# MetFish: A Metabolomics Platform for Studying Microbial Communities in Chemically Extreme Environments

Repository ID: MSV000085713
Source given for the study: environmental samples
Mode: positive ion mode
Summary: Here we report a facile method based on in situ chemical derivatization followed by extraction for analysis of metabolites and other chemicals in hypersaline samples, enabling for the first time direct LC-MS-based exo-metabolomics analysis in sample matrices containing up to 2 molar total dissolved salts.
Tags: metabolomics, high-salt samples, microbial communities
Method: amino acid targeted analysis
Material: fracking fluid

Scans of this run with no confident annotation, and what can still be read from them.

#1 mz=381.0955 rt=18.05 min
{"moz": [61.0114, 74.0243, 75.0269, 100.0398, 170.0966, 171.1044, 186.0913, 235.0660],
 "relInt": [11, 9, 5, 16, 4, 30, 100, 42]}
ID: Small ions: 100.0398 C4H6NO2+, 74.0243 C2H4NO2+.

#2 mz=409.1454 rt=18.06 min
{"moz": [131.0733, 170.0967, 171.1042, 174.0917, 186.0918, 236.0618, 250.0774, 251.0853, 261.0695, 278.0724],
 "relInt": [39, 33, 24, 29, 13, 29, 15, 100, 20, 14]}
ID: Unassigned.

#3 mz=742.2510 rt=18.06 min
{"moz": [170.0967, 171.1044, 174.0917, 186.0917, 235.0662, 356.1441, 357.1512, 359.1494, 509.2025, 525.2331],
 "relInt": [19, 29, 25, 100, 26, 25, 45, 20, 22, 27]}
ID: Unknown.

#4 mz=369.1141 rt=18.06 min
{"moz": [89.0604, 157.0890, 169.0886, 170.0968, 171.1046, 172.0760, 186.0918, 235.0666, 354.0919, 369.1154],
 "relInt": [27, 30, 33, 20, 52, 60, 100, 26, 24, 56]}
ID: Small ions: 89.0604 C4H9O2+. Often a marker: 89.0604 (polyethylene glycol unit); isomers are possible.

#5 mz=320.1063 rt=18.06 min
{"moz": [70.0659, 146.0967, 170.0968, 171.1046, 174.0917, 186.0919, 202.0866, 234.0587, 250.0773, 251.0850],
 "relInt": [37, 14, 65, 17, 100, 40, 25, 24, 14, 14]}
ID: Tentative composition C15H18N3O3S+. This ion alone may not settle the call.
Assigned peaks: 250.0773: C12H14N2O2S+•; 234.0587: C12H12NO2S+ loss of C3H6N2O; 202.0866: C12H12NO2+ loss of C3H6N2OS; 186.0919: C12H12NO+ loss of C3H6N2O2S; 146.0967: C10H12N+ loss of C5H6N2O3S; 70.0659: C4H8N+

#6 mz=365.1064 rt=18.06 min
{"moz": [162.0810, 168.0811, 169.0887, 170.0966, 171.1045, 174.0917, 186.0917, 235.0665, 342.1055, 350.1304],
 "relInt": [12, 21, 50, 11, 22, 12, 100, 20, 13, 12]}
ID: Unassigned.

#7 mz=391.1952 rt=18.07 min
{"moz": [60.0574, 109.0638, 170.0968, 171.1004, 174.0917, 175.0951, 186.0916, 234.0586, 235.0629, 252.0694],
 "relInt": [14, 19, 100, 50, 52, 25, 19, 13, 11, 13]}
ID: Unknown.

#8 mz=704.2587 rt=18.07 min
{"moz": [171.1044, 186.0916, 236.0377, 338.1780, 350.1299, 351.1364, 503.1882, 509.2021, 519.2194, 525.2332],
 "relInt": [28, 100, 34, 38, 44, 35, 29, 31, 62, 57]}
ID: Unknown.
